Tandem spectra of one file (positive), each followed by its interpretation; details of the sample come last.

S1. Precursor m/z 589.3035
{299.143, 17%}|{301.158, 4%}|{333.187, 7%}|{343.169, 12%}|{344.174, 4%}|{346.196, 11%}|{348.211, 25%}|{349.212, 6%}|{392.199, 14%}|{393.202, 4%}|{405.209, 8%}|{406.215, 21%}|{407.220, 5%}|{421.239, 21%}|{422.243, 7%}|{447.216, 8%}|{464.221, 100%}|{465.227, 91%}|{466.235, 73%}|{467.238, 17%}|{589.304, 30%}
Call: Ion C33H41N4O6+, likely [M+H]+ of C33H40N4O6; structure open. Likely class: Tetrapyrroles and derivatives. (p = 0.87). It comes off at 292 s.
Chance of each structure for C33H40N4O6 [M+H]+: 0.13 CC=C1C(=CC2=NC(=Cc3[nH]c(CC4NC(=O)C(CC)=C4C)c(C)c3CCC(=O)O)C(CCC(=O)O)=C2C)NC(=O)C1C (in silico); 0.87 none of these
Annotated peaks: 333.187: C23H25O2+; 346.196: C22H24N3O+; 348.211: C22H26N3O+; 392.199: C23H26N3O3+; 405.209: C26H29O4+; 406.215: C24H28N3O3+; 447.216: C28H31O5+; 465.227: C28H33O6+; 466.235: C26H32N3O5+; 589.304: C33H41N4O6+ precursor

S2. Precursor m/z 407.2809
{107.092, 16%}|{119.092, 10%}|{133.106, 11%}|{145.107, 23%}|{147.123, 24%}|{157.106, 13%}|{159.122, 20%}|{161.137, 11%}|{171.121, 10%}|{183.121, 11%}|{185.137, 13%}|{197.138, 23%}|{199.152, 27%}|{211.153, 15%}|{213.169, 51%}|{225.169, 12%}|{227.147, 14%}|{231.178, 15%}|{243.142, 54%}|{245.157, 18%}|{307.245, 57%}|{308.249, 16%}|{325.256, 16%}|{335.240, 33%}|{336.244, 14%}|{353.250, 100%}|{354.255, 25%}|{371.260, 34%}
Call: [M+H]+ of C24H38O5, probably 3-alpha-7-beta-12-keto, CC(CCC(=O)O)C1CCC2C3C(O)CC4CC(O)CCC4(C)C3CC(=O)C12C. It comes off at 306 s.

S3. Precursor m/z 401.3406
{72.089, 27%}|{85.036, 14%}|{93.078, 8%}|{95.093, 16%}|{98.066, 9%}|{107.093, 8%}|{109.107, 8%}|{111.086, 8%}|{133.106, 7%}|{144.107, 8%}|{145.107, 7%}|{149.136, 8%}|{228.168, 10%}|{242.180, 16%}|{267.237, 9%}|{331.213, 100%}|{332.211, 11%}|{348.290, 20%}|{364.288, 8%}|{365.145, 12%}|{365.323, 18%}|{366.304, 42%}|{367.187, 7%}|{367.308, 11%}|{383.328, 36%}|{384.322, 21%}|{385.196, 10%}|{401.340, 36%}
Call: Ion formula probably C22H45N2O4+. This scan alone may not settle the call. It comes off at 286 s.

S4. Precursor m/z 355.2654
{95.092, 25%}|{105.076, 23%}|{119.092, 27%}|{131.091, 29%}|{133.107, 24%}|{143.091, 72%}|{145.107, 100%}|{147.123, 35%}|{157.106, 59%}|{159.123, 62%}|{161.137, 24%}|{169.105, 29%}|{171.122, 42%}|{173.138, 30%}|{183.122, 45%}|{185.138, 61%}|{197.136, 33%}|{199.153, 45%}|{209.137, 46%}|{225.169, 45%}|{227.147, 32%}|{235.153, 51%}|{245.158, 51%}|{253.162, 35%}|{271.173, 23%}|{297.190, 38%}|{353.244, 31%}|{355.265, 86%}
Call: The ion is C24H35O2+. Much of the strong signal is not assigned to this ion. It comes off at 303 s.

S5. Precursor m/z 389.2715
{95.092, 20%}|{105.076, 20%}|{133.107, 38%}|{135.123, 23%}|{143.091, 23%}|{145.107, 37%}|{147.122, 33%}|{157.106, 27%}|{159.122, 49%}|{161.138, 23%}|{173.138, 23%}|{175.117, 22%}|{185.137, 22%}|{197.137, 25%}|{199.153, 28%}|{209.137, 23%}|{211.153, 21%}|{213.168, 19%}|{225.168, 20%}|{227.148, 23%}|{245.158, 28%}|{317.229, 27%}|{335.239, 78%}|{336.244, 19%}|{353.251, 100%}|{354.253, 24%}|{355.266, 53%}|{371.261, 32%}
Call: [M+H-H2O]+ of C24H38O5; a weak lead is CC(CCC(=O)O)C1CCC2C3C(=O)C(O)C4CC(O)CCC4(C)C3CCC12C or something close to it. Much of the strong signal is not assigned to this ion. It comes off at 305 s.

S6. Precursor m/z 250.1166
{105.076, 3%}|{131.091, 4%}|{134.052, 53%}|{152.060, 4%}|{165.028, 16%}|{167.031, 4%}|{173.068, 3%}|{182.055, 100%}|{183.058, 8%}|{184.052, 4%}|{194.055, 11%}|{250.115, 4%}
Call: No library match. No formula scored well. Neutral losses: C4H8 to 194.055, C5H8 to 182.055. It comes off at 283 s.

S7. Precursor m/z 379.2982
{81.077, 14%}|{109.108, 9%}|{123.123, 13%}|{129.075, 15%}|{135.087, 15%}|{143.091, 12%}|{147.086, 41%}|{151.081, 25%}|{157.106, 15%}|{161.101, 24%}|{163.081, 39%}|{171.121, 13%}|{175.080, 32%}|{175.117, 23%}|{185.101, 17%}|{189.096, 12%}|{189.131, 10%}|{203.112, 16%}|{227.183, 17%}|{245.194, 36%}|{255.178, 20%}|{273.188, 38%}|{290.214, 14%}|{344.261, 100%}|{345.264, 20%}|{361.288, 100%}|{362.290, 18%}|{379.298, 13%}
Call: Ion formula probably C22H39N2O3+. This scan alone may not settle the call. Much of the strong signal is not assigned to this ion. It comes off at 302 s.

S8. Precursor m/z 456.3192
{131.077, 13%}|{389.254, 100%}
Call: Ion C21H46NO9+, likely [M+NH4]+ of C21H42O9; structure open. This scan alone may not settle the call. (p = 0.72). It comes off at 289 s.

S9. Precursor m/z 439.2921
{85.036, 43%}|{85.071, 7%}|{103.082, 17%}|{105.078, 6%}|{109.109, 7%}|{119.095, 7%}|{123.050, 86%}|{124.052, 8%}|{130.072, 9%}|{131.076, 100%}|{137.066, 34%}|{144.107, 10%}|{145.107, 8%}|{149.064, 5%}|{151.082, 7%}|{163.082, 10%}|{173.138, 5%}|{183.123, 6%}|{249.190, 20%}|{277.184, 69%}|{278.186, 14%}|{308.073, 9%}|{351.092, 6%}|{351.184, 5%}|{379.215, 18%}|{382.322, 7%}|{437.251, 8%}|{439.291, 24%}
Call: Ion formula probably C21H43O9+. This ion alone may not settle the call. Much of the strong signal is not assigned to this ion. It comes off at 289 s.

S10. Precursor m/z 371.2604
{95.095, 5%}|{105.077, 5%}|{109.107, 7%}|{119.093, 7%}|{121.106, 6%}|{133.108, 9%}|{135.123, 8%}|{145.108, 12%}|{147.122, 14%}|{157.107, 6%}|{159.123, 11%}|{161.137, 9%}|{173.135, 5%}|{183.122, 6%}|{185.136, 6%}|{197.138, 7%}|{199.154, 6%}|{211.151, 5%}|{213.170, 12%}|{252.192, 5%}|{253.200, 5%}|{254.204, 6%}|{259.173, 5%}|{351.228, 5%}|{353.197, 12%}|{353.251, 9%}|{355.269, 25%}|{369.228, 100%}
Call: The ion is C24H35O3+. Much of the strong signal is not assigned to this ion. It comes off at 285 s.

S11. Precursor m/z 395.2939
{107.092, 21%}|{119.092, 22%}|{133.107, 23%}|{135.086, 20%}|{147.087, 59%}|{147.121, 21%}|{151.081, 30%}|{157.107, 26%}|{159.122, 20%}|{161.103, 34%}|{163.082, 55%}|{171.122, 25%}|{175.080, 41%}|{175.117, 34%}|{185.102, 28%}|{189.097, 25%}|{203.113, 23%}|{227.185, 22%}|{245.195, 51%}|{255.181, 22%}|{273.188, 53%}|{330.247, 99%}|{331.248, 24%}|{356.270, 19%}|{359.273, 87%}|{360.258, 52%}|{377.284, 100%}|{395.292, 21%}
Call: Ion formula probably C22H39N2O4+. This scan alone may not settle the call. Much of the strong signal is not assigned to this ion. It comes off at 299 s.

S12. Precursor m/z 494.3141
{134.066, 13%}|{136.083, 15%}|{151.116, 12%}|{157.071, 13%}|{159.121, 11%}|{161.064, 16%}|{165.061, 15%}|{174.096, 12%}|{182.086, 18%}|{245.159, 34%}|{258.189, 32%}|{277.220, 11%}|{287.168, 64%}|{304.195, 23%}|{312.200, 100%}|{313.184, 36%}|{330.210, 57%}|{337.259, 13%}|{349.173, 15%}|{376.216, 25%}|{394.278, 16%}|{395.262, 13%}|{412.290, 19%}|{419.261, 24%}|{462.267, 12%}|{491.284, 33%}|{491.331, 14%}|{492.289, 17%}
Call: Ion formula probably C27H44NO7+. The call may need more than this one scan. It comes off at 284 s.

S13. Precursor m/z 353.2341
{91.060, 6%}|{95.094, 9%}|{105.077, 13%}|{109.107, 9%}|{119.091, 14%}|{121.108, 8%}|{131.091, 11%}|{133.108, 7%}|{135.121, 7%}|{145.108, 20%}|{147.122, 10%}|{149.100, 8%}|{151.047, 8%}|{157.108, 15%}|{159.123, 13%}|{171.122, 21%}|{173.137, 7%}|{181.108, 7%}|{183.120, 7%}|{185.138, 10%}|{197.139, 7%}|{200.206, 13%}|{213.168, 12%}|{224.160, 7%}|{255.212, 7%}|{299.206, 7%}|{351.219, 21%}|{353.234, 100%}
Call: Ion formula probably C20H33O5+. It comes off at 293 s.

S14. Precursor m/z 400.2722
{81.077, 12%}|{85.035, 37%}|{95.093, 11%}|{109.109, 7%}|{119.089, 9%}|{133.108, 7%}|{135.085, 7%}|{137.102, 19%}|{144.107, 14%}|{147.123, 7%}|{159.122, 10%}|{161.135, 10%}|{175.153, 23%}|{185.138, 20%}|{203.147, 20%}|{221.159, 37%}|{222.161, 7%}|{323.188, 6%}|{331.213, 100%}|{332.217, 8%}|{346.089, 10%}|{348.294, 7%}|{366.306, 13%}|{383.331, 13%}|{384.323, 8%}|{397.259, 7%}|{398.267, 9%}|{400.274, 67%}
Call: The ion is C21H38NO6+. It comes off at 282 s.

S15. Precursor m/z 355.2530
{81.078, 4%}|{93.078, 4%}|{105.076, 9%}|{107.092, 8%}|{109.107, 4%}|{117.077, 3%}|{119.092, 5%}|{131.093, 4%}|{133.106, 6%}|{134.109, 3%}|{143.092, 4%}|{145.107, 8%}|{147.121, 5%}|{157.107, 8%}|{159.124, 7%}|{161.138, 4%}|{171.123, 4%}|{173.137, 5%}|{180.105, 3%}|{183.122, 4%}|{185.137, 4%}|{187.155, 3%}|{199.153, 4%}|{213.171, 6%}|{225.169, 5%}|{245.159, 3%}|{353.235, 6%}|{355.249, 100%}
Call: Ion formula probably C20H35O5+. This scan alone may not settle the call. It comes off at 291 s.

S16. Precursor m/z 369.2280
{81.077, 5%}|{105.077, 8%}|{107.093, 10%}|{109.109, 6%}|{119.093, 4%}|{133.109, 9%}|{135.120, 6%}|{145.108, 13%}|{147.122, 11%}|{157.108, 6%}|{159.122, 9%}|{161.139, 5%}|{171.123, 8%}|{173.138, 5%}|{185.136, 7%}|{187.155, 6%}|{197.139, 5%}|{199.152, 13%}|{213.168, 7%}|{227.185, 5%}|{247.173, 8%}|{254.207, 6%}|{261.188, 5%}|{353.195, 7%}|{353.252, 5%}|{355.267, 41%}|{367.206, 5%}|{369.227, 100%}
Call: Ion formula probably C18H34NaO6+. This ion alone may not settle the call. It comes off at 287 s.

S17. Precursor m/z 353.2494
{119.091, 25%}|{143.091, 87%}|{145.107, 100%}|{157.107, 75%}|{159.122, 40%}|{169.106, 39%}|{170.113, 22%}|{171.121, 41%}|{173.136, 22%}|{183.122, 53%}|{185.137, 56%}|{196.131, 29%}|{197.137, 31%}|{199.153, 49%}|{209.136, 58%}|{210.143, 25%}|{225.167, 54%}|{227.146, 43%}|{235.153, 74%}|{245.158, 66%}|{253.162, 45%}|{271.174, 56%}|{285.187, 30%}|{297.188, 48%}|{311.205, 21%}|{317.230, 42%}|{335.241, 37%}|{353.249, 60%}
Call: Ion formula probably C24H33O2+. This scan alone may not settle the call. Much of the strong signal is not assigned to this ion. It comes off at 305 s.

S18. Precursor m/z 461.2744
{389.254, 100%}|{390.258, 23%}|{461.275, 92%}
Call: Ion C21H42NaO9+, likely [M+Na]+ of C21H42O9; structure open. (p = 0.78). It comes off at 289 s.
Chance of each structure for C21H42O9 [M+Na]+: 0.24 CC(O)COC(C)COC(C)COC(C)COC(C)COC(C)COCCC(=O)O; 0.11 CC(O)COC(C)COC(C)COC(C)COC(C)COC(C)COC(C)C(=O)O (in silico); 0.65 none of these

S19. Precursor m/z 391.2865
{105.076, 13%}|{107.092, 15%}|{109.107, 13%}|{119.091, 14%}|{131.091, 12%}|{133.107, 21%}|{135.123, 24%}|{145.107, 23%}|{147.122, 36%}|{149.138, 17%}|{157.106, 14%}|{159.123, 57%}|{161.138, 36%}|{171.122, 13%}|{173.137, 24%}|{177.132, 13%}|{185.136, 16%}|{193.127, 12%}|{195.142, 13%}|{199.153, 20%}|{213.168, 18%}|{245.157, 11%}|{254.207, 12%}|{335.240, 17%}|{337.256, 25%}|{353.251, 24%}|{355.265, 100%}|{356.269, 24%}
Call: The ion is C24H39O4+. This scan alone may not settle the call. Much of the strong signal is not assigned to this ion. It comes off at 302 s.

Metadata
Organism or sample type: Mus musculus
MS platform: impact
Preparation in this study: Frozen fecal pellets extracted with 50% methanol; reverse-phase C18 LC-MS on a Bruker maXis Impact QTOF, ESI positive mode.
Run details: latitude and longitude as deposited: 32.84 N, 117.26 W; health: healthy; extract: 50% methanol; material: feces; treatment: uninfected control; method: LC-MS C18 positive ESI, maXis Impact; infection phase: post; time: day 21 post-infection
